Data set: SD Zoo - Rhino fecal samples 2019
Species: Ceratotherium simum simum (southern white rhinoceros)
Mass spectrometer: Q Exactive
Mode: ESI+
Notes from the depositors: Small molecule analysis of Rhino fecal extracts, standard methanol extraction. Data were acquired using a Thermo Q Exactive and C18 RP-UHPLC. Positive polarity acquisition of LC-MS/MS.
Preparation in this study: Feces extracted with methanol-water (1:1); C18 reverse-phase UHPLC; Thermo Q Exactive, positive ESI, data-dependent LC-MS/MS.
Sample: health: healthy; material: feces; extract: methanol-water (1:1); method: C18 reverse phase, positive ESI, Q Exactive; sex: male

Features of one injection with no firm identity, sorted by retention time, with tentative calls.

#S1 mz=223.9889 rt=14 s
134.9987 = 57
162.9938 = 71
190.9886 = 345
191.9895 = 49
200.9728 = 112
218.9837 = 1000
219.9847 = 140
Likely metal adduct ion.

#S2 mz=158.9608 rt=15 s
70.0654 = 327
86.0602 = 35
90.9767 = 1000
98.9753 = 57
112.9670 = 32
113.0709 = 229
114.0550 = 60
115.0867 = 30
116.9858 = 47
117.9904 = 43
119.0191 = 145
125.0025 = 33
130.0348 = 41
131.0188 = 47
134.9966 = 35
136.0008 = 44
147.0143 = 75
Formula: undetermined. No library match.

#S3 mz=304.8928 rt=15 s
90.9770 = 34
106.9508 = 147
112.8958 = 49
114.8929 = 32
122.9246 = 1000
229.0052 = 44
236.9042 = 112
Likely inorganic or metal-containing ion.

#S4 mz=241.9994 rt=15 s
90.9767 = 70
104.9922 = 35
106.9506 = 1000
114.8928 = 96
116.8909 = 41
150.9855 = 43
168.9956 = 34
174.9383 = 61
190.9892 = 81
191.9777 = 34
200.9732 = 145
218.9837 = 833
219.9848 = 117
Likely inorganic or metal-containing ion.

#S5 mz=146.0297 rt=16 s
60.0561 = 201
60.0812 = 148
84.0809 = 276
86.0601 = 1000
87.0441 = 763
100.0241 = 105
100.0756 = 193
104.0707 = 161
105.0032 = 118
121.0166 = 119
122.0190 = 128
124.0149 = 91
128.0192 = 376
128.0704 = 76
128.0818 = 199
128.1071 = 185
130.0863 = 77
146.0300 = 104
Reads as magnesium adduct ion (MgC3H8NO4+). A better scan would help confirm this.

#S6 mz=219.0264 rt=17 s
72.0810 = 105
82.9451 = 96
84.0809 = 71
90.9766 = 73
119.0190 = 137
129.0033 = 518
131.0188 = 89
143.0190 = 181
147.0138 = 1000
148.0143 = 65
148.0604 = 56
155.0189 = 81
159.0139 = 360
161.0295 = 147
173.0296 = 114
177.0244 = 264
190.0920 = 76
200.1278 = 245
Formula: undetermined. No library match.

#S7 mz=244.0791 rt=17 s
70.0653 = 18 C4H8N+ (C4H7NaO6 lost)
80.9480 = 15
84.0809 = 28 C5H10N+ (C3H5NaO6 lost)
112.8956 = 39
124.0370 = 26 C4H7NNaO2+ (C4H8O4 lost)
128.0705 = 40 C6H10NO2+ (C2H5NaO4 lost)
143.0309 = 24 C4H8NaO4+ (C4H7NO2 lost)
160.9603 = 22
173.9991 = 15
186.9117 = 48
190.9893 = 17
203.0524 = 160 C6H12NaO6+ (C2H3N lost)
204.9871 = 16
216.9858 = 19
220.9811 = 31
226.0687 = 192 C8H13NNaO5+ (H2O lost)
234.9968 = 41
244.0791 = 1000 precursor
Likely formula C8H15NO6 ([M+Na]+, ion C8H15NNaO6+).

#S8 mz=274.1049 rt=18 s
87.9767 = 30
122.9250 = 38
159.0280 = 160
171.0420 = 44 C6H12KO3+ (C4H9NO2 lost)
187.0367 = 1000 C6H12KO4+ (C4H9NO lost)
214.0068 = 35
215.0322 = 53 C7H12KO5+ (C3H9N lost)
274.1057 = 738 precursor
Best ion formula, uncertain: C10H21KNO5+. Another ion of the same compound would help confirm this.

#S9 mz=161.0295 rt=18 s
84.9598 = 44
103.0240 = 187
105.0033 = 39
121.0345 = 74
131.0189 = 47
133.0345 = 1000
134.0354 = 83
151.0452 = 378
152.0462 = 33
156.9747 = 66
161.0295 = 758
Reads as magnesium adduct ion (MgC4H9O5+).

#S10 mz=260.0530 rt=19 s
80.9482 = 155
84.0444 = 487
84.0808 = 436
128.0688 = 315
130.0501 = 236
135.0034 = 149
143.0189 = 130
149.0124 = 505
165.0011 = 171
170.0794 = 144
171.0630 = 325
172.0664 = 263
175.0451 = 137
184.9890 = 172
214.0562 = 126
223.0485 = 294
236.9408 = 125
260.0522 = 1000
Best ion formula, uncertain: C8H15KNO6+. Another ion of the same compound would help confirm this.

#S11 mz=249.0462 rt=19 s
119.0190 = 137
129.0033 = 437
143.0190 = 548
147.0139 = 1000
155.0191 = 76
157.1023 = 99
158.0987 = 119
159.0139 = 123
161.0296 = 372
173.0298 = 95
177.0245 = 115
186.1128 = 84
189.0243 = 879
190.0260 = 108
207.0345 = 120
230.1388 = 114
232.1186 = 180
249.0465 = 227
Neutral losses: C2H4O2 to 189.0243. Formula: undetermined. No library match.

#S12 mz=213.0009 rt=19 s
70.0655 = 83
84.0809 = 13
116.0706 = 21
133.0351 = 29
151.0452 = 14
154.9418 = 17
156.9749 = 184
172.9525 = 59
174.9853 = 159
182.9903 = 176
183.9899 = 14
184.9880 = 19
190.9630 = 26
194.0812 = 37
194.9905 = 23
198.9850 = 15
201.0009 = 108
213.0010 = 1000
Neutral losses: H2O to 194.9905, CH2O to 182.9903, HPO3 to 133.0351. Formula: undetermined. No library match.

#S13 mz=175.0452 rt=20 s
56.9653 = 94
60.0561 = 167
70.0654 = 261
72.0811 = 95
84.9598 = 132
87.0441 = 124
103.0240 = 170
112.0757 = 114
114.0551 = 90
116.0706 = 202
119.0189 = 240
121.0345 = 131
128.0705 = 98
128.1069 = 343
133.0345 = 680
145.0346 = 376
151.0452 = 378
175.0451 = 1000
Neutral losses: CH2O to 145.0346, C2H2O to 133.0345. Formula: undetermined. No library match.

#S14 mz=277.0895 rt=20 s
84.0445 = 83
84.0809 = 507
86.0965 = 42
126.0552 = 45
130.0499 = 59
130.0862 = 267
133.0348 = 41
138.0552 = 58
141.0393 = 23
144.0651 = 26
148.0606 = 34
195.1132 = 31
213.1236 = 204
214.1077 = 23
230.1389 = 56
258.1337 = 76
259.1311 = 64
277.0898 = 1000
Small ions: 148.0606 C5H10NO4+, 144.0651 C6H10NO3+, 138.0552 C7H8NO2+, 130.0862 C6H12NO2+, 130.0499 C5H8NO3+, 126.0552 C6H8NO2+, 86.0965 C5H12N+, 84.0809 C5H10N+, 84.0445 C4H6NO+. Commonly read as 84.0809 (lysine or pipecolate immonium), 84.0445 (glutamate or glutamine fragment), though other structures fit. Formula: undetermined. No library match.

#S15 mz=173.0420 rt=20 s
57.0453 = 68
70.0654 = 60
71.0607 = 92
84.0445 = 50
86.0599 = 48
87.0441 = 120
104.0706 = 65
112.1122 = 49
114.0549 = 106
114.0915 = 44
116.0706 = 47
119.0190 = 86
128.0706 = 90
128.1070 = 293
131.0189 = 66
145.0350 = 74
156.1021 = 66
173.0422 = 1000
Small ions: 87.0441 C4H7O2+. Formula: undetermined. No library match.

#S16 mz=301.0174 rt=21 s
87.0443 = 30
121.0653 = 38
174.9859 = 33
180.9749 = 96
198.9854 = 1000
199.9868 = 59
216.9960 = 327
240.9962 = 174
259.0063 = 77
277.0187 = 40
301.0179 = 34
Neutral losses: C2H4O2 to 240.9962. Formula: undetermined. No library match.

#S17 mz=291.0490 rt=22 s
70.0656 = 33
159.0278 = 96
174.0388 = 335 C4H6N4O4+•
175.0018 = 1000
176.0053 = 31
291.0471 = 201 precursor
Best ion formula, uncertain: C10H12KN4O4+. Another ion of the same compound would help confirm this.

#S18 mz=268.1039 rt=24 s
55.0548 = 79 C4H7+
70.0655 = 32
83.0493 = 45 C5H7O+ (C5H7N5O3 lost)
101.0596 = 117 C5H9O2+ (C5H5N5O2 lost)
136.0618 = 839 C5H6N5+ protonated adenine
137.0457 = 63 C5H5N4O+ (C5H9NO3 lost)
150.0550 = 1000 C8H8NO2+ (C2H6N4O2 lost)
151.0584 = 172
152.0568 = 391 C5H6N5O+ (C5H8O3 lost)
153.0408 = 86 C5H5N4O2+ (C5H9NO2 lost)
167.0815 = 73 C8H11N2O2+ (C2H3N3O2 lost)
168.0656 = 102 C8H10NO3+ (C2H4N4O lost)
176.0566 = 60 C7H6N5O+ (C3H8O3 lost)
194.0662 = 37
220.0977 = 36
250.1079 = 69
251.1029 = 33
268.1054 = 80 precursor
Likely Adenosine, Nc1ncnc2c1ncn2C1OC(CO)C(O)C1O (C10H13N5O4, [M+H]+).
Ranked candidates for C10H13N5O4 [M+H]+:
  Adenosine, Nc1ncnc2c1ncn2C1OC(CO)C(O)C1O: 73%
  other: 27%

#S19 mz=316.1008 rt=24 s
70.0654 = 74 C4H8N+
84.0451 = 58 C4H6NO+
84.0808 = 133 C5H10N+
112.0760 = 66 C6H10NO+
116.0704 = 125 C5H10NO2+
128.0705 = 112 C6H10NO2+ (C5H9NaO6 lost)
151.0388 = 93 C8H7O3+ (C3H12NNaO5 lost)
159.0283 = 83 C6H7O5+ (C5H12NNaO3 lost)
166.0496 = 68 C8H8NO3+ (C3H11NaO5 lost)
172.9523 = 121
179.0338 = 131 C9H7O4+ (C2H12NNaO4 lost)
205.1237 = 74
208.0587 = 74 C8H11NNaO4+ (C3H8O4 lost)
214.9626 = 319
220.9121 = 69
226.0691 = 304 C8H13NNaO5+ (C3H6O3 lost)
244.0793 = 206 C8H15NNaO6+ (C3H4O2 lost)
316.1010 = 1000 precursor
Best ion formula, uncertain: C11H19NNaO8+. A better scan would help confirm this.
Ranked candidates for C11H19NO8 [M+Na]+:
  N-Acetylmuramic Acid, CC(=O)NC1C(O)OC(CO)C(O)C1OC(C)C(=O)O: 29%
  other: 71%

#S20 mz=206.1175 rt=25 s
60.0448 = 93 C2H6NO+ (C10H10O lost)
86.0601 = 107 C4H8NO+ (C8H8O lost)
86.0965 = 105 C5H12N+ (C7H4O2 lost)
101.0598 = 82 C5H9O2+ (C7H7N lost)
107.0493 = 132 C7H7O+ (C5H9NO lost)
132.0426 = 87
133.0648 = 124 C9H9O+ (C3H7NO lost)
160.0757 = 697 C10H10NO+ (C2H6O lost)
161.0596 = 150 C10H9O2+ (C2H7N lost)
161.0825 = 87
162.0530 = 91
175.0994 = 77
176.1074 = 106 C11H14NO+ (CH2O lost)
188.0924 = 100
188.1281 = 809
189.0554 = 97
192.0683 = 235
206.1179 = 1000 precursor
Likely formula C12H15NO2 ([M+H]+, ion C12H16NO2+).

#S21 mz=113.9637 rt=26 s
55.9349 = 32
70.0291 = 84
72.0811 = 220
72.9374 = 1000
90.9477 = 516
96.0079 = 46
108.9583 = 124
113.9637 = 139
Reads as iron adduct ion (FeC2H4NO+).

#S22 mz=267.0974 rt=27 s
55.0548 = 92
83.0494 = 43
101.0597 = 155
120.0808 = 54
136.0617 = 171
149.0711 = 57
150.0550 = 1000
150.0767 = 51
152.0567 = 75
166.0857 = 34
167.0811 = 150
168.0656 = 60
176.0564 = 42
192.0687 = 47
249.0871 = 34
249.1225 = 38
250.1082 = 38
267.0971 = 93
Tentative formulas, best first: C12H15N2O5+ (score 0.89, explains 55%). Top candidate: [M+H]+ of C12H14N2O5. Assuming C12H15N2O5+: fragment formulas: 176.0564 C6H10NO5+, 168.0656 C8H10NO3+, 167.0811 C8H11N2O2+, 150.0550 C8H8NO2+, 149.0711 C8H9N2O+, 120.0808 C8H10N+, 101.0597 C5H9O2+, 83.0494 C5H7O+, 55.0548 C4H7+. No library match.

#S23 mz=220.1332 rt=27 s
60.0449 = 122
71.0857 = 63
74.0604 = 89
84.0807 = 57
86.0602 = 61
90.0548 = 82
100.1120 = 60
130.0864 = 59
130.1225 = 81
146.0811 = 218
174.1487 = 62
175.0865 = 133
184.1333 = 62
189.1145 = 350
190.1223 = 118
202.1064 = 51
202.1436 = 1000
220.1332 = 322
Best ion formula, uncertain: C13H18NO2+.

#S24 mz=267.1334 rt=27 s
55.0547 = 71 C4H7+
83.0494 = 32
101.0598 = 172 C5H9O2+ (C8H10N2O2 lost)
120.0809 = 56 C8H10N+ (C5H9NO4 lost)
136.0619 = 200
149.0712 = 54 C8H9N2O+ (C5H10O3 lost)
150.0550 = 1000 C8H8NO2+ (C5H11NO2 lost)
150.0774 = 64
151.0591 = 41
152.0572 = 128 C7H8N2O2+•
167.0814 = 133 C8H11N2O2+ (C5H8O2 lost)
168.0653 = 94 C8H10NO3+ (C5H9NO lost)
176.0564 = 39
204.0878 = 39
249.1225 = 44 C13H17N2O3+ (H2O lost)
250.1080 = 39
267.1340 = 511 precursor
Best ion formula, uncertain: C13H19N2O4+. Another ion of the same compound would help confirm this.

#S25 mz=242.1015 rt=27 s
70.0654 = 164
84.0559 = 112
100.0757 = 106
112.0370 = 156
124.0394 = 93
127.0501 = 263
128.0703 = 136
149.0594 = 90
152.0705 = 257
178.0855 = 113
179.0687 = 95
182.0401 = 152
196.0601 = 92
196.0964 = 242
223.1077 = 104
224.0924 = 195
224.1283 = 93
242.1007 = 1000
Neutral losses: CH2O2 to 196.0964, C2H6O to 196.0601, CH2O2 + H2O to 178.0855. Small ions: 152.0705 C8H10NO2+, 128.0703 C6H10NO2+, 124.0394 C6H6NO2+, 100.0757 C5H10NO+, 84.0559 C3H6N3+, 70.0654 C4H8N+. Commonly read as 70.0654 (proline immonium), though other structures fit. Formula: undetermined. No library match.
